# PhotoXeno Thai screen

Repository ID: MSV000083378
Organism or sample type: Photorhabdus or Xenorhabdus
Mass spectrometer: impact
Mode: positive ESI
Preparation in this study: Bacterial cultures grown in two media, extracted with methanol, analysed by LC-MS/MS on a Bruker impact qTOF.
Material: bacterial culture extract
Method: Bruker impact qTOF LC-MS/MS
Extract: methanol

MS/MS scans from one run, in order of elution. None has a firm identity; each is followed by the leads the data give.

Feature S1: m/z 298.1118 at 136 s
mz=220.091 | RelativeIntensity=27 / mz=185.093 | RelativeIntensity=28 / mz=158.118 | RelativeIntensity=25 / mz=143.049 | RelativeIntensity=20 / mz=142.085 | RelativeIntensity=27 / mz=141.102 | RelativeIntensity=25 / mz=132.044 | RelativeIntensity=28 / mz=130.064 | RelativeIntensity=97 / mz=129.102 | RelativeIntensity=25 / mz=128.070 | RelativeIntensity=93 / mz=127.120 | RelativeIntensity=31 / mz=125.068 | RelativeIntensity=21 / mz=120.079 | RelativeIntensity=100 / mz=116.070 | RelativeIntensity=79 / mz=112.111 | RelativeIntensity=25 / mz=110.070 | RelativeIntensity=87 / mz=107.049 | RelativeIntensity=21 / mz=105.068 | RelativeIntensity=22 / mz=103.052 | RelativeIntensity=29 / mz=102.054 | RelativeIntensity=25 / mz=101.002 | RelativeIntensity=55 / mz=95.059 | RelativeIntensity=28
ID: By mass alone: 116.070 C5H10NO2+, 112.111 C7H14N+, 102.054 C4H8NO2+.

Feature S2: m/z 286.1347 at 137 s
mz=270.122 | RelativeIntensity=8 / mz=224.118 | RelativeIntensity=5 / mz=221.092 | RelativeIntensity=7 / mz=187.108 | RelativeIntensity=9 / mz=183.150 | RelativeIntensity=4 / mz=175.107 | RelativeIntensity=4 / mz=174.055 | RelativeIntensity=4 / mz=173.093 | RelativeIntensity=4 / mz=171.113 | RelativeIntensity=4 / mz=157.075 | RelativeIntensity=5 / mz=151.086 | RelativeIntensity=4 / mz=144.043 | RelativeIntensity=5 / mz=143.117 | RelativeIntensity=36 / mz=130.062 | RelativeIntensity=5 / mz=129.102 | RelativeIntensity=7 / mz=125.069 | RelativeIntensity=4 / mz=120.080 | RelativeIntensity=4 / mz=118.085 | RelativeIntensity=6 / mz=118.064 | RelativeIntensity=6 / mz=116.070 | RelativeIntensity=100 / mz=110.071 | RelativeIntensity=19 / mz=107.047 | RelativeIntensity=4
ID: By mass alone: 118.085 C5H12NO2+, 116.070 C5H10NO2+.

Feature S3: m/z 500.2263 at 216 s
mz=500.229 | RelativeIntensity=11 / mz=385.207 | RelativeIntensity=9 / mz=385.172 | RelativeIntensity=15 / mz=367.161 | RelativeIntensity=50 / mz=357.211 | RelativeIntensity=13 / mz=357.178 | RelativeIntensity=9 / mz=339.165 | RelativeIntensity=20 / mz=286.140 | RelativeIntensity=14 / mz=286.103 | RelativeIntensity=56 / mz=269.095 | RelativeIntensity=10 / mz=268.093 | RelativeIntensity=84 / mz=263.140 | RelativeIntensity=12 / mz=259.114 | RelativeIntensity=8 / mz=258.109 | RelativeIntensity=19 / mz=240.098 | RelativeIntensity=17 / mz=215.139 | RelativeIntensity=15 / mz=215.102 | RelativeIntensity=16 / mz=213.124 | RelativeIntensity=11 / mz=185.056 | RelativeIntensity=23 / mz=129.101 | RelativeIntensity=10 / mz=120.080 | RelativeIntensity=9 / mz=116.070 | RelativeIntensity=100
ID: By mass alone: 116.070 C5H10NO2+.

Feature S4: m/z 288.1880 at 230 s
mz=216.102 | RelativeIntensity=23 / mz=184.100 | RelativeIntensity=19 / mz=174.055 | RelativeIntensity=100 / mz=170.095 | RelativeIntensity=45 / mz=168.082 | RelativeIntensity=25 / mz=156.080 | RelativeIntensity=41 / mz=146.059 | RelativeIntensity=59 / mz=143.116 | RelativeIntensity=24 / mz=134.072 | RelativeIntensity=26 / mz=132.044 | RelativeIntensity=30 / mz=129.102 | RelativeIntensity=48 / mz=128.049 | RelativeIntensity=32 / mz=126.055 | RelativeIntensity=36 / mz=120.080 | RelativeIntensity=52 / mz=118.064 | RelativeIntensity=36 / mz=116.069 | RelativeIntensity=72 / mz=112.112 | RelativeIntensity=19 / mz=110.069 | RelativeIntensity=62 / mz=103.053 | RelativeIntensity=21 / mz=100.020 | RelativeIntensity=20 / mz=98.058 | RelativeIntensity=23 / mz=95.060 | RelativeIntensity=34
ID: By mass alone: 116.069 C5H10NO2+, 112.112 C7H14N+.

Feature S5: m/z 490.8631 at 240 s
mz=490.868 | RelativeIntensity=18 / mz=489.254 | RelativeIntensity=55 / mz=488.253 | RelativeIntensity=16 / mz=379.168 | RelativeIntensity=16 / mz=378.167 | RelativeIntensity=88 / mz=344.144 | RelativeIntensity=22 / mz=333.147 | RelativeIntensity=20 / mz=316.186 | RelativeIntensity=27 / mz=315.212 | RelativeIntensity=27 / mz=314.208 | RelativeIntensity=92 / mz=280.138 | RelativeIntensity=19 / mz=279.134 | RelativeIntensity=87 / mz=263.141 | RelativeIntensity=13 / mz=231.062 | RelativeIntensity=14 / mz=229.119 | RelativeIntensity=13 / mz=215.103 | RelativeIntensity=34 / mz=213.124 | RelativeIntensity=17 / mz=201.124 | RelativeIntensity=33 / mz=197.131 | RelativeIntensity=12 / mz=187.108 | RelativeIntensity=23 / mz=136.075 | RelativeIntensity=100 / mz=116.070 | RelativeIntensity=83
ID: By mass alone: 116.070 C5H10NO2+.

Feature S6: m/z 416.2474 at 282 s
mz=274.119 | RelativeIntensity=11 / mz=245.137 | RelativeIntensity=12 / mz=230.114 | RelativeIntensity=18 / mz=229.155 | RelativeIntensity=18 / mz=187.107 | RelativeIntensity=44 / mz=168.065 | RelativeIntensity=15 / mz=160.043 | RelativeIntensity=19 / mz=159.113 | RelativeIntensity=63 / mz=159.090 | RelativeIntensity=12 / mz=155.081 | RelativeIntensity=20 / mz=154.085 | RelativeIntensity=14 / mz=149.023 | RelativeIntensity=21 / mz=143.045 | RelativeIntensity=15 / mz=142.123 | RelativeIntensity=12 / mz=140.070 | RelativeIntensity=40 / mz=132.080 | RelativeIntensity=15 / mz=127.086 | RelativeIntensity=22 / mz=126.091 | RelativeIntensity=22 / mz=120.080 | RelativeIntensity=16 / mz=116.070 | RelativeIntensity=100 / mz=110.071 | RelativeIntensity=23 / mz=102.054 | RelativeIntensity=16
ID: By mass alone: 116.070 C5H10NO2+, 102.054 C4H8NO2+.

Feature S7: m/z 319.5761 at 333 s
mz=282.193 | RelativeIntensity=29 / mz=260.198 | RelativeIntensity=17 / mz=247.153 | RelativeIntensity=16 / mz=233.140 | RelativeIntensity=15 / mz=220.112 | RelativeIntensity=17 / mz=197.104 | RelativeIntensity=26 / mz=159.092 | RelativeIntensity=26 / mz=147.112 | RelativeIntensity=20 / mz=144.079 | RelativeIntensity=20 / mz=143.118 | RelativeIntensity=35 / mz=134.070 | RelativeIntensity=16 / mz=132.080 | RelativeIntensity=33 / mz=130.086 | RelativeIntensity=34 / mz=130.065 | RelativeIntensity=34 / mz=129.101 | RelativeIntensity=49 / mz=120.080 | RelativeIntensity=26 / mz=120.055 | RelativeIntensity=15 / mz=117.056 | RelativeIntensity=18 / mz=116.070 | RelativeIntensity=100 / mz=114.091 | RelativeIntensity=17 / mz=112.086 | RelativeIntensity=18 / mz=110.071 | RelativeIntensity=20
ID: By mass alone: 116.070 C5H10NO2+.

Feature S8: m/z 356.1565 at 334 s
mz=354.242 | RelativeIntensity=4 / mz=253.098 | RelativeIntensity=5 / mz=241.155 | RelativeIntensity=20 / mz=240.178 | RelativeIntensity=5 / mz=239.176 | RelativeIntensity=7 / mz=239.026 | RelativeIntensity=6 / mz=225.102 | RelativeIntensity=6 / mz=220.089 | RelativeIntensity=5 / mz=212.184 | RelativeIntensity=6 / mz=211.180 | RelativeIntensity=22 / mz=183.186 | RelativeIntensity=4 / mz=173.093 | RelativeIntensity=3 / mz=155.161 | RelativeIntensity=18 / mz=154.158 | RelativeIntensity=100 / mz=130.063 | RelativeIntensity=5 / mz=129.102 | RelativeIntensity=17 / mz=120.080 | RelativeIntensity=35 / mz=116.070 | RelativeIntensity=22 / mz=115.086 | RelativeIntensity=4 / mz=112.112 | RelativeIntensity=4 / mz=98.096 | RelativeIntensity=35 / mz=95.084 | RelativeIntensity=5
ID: By mass alone: 154.158 C10H20N+, 116.070 C5H10NO2+, 98.096 C6H12N+.

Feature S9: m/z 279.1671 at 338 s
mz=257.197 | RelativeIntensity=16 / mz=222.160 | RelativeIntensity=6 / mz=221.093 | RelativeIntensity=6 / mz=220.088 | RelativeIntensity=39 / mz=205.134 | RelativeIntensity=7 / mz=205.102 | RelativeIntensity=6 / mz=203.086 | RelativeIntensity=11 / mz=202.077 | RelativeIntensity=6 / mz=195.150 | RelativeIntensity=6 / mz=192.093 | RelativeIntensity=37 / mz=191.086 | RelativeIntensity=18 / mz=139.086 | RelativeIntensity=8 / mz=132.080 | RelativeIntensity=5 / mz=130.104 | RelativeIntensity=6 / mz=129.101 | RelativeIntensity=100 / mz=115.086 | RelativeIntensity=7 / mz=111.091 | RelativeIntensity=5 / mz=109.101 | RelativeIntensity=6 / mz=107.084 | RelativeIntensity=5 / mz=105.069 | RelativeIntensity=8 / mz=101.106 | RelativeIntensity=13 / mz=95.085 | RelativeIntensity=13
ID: By mass alone: 115.086 C5H11N2O+, 101.106 C5H13N2+.

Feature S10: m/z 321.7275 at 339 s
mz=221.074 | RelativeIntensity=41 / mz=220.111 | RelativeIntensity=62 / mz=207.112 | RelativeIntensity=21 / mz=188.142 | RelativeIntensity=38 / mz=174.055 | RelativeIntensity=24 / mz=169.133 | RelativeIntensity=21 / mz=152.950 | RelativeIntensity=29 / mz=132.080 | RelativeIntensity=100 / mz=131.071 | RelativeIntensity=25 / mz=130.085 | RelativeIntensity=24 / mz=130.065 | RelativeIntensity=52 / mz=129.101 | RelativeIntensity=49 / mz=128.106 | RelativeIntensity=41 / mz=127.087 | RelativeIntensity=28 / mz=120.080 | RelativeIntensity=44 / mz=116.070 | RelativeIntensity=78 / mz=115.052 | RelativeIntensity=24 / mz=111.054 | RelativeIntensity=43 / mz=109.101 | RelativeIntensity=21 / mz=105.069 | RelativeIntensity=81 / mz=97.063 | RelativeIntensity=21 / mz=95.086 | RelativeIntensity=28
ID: By mass alone: 116.070 C5H10NO2+, 95.086 C7H11+.

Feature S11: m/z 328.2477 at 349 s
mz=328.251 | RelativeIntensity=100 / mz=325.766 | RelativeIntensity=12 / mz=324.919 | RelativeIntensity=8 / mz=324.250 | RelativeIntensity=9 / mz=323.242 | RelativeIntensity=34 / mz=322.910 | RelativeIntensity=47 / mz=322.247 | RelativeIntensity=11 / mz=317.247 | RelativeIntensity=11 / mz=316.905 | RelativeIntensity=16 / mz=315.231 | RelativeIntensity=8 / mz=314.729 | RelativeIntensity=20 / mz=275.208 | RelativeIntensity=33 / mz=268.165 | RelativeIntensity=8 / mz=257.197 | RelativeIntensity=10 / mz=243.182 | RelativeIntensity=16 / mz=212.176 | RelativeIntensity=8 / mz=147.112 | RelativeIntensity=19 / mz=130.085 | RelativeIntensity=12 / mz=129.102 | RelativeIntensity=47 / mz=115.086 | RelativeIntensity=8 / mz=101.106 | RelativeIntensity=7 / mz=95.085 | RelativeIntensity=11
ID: By mass alone: 115.086 C5H11N2O+, 101.106 C5H13N2+.

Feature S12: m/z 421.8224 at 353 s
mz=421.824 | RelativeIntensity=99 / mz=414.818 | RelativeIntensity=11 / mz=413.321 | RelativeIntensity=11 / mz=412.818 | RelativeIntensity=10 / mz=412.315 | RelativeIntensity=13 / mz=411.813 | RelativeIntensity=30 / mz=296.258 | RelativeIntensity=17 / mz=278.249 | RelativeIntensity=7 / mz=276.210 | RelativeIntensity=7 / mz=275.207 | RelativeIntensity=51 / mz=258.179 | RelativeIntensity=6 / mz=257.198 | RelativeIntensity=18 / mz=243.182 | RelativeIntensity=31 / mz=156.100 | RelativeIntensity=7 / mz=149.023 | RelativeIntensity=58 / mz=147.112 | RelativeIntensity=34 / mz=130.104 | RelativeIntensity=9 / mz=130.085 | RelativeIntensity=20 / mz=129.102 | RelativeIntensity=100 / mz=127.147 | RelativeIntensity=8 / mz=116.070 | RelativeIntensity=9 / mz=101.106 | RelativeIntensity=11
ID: By mass alone: 127.147 C9H19+, 116.070 C5H10NO2+, 101.106 C5H13N2+.

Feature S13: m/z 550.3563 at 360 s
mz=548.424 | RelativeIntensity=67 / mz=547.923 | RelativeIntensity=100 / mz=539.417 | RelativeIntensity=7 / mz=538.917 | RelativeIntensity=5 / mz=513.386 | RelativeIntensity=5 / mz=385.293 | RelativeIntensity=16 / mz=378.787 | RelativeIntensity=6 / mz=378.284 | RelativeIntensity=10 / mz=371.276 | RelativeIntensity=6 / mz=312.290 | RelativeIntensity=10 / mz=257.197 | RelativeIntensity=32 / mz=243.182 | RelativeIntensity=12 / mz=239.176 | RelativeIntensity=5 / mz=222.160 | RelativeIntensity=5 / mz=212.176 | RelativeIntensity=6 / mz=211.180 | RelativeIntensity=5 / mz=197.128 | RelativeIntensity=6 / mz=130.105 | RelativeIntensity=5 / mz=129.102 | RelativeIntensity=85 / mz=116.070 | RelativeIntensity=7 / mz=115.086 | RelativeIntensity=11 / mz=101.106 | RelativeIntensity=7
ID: Ion formula C28H48N5O6+; adduct and structure open. A better scan would help confirm this.

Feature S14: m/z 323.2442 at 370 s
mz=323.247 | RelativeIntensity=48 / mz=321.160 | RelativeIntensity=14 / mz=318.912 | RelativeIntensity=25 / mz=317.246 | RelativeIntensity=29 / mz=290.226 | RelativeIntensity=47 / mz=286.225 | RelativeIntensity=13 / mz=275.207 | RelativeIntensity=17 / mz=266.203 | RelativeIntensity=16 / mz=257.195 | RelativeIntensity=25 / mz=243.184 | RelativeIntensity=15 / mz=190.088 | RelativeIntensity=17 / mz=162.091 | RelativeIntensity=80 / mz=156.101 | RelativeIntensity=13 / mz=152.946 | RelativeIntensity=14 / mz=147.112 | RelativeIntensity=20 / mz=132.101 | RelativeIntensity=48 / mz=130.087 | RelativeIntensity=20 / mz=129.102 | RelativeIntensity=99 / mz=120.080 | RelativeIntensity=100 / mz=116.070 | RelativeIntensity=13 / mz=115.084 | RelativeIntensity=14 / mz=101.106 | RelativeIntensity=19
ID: By mass alone: 130.087 C6H12NO2+, 116.070 C5H10NO2+, 115.084 C5H11N2O+, 101.106 C5H13N2+.

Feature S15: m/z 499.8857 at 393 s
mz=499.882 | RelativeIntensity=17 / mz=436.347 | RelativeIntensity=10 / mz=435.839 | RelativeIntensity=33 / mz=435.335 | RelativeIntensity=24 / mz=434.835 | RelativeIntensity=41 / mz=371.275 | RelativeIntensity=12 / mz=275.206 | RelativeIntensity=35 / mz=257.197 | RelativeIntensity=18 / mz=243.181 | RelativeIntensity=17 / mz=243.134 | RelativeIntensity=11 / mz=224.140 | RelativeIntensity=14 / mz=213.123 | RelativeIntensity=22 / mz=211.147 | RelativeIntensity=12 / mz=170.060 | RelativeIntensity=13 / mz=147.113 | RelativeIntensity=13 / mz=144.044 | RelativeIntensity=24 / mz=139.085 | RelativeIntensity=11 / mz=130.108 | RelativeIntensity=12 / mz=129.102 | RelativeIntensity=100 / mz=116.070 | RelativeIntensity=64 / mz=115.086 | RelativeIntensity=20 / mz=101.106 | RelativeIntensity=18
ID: By mass alone: 116.070 C5H10NO2+, 115.086 C5H11N2O+, 101.106 C5H13N2+.

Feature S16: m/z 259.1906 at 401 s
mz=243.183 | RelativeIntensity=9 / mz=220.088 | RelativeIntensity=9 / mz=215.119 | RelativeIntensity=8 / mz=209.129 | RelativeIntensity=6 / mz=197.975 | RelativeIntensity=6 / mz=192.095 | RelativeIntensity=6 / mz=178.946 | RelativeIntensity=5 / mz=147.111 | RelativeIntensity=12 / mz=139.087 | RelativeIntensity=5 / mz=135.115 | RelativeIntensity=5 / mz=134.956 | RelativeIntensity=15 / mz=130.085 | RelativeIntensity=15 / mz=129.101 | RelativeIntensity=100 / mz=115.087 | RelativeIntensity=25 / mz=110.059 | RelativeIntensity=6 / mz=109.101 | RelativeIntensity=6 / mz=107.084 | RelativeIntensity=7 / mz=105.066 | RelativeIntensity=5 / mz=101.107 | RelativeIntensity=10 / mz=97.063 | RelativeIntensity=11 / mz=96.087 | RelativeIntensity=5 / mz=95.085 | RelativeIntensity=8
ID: By mass alone: 101.107 C5H13N2+.

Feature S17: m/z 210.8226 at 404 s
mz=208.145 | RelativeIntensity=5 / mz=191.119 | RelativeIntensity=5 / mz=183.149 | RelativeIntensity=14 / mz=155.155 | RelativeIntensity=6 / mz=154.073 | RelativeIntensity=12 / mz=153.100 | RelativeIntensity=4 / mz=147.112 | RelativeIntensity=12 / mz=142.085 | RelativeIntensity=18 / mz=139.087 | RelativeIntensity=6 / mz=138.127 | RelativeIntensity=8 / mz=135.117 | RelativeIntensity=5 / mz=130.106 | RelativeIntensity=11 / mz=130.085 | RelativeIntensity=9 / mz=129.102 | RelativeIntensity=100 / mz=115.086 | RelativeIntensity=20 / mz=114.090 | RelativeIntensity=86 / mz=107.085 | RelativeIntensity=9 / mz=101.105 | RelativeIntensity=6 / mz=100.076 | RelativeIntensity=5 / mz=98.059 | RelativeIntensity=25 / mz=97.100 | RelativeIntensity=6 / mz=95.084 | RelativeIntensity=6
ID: Not annotated.

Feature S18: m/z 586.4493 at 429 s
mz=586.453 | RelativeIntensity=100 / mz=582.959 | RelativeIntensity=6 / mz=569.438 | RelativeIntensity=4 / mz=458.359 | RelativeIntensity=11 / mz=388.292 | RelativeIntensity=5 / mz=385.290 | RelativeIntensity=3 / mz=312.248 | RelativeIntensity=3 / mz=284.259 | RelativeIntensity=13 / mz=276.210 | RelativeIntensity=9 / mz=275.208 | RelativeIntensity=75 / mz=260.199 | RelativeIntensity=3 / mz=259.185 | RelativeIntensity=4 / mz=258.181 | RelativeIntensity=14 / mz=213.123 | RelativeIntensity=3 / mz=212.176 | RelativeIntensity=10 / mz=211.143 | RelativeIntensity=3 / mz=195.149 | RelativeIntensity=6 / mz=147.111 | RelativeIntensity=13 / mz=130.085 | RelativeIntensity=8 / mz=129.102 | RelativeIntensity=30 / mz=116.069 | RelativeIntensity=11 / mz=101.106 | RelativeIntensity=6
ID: By mass alone: 116.069 C5H10NO2+, 101.106 C5H13N2+.

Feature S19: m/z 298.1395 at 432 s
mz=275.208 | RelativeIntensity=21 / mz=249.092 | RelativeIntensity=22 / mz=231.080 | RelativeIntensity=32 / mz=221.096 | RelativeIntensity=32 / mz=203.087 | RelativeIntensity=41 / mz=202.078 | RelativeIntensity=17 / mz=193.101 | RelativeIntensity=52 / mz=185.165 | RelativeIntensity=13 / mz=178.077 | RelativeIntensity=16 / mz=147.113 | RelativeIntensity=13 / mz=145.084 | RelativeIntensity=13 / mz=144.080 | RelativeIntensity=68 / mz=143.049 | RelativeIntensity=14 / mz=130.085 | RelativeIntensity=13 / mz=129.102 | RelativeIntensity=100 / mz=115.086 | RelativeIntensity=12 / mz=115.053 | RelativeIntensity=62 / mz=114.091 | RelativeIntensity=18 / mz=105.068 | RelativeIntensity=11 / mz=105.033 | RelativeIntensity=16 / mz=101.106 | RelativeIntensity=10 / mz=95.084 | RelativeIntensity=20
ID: By mass alone: 115.086 C5H11N2O+, 101.106 C5H13N2+.

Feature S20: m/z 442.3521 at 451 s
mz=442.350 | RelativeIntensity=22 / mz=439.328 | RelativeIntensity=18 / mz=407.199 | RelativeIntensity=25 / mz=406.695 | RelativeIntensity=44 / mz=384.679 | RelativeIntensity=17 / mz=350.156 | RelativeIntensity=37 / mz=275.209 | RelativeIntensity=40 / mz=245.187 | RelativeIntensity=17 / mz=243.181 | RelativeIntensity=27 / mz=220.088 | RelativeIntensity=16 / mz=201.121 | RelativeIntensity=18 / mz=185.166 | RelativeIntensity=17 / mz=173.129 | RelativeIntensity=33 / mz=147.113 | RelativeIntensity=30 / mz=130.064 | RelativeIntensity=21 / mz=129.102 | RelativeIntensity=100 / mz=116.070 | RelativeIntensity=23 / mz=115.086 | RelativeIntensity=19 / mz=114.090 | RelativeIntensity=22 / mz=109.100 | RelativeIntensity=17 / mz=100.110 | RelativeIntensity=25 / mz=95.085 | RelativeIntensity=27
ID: Best ion formula, uncertain: C25H48NO5+. A better scan would help confirm this. Some main peaks are unassigned, so the spectrum may be mixed.

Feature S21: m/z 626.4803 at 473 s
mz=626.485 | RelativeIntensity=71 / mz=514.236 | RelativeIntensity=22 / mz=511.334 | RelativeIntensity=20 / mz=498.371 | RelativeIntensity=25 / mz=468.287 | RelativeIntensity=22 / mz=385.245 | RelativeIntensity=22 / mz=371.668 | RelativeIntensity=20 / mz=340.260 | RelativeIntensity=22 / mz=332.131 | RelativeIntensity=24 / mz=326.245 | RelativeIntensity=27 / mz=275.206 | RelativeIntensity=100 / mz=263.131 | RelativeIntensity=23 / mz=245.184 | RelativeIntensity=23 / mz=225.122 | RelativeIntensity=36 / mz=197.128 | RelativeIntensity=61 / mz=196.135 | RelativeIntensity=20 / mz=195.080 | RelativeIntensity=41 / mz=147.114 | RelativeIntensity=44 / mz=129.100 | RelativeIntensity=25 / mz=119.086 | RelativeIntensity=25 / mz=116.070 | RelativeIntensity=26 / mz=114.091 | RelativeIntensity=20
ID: C33H64N5O6+; most likely C33H63N5O6 as [M+H]+. No structure assigned. A better scan would help confirm this.
Assigned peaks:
626.485 C33H64N5O6+ (precursor)
385.245 C18H33N4O5+
275.206 C12H27N4O3+
245.184 C12H25N2O3+
225.122 C11H17N2O3+
197.128 C10H17N2O2+
195.080 C14H11O+
147.114 C11H15+
119.086 C9H11+
116.070 C5H10NO2+
114.091 C6H12NO+

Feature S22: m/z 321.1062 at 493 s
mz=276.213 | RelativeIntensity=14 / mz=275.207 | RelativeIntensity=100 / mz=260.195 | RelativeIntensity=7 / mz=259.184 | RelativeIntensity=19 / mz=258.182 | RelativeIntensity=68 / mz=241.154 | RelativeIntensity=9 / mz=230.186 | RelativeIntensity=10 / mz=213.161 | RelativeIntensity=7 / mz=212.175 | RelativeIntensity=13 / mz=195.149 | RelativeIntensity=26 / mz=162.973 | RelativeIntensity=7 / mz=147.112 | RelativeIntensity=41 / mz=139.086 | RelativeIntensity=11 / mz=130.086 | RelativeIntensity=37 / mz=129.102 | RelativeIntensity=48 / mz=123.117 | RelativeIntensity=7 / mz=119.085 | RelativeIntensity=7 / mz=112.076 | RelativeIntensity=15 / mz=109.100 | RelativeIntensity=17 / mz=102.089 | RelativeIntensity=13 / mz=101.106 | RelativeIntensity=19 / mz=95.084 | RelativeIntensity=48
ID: By mass alone: 123.117 C9H15+, 101.106 C5H13N2+.
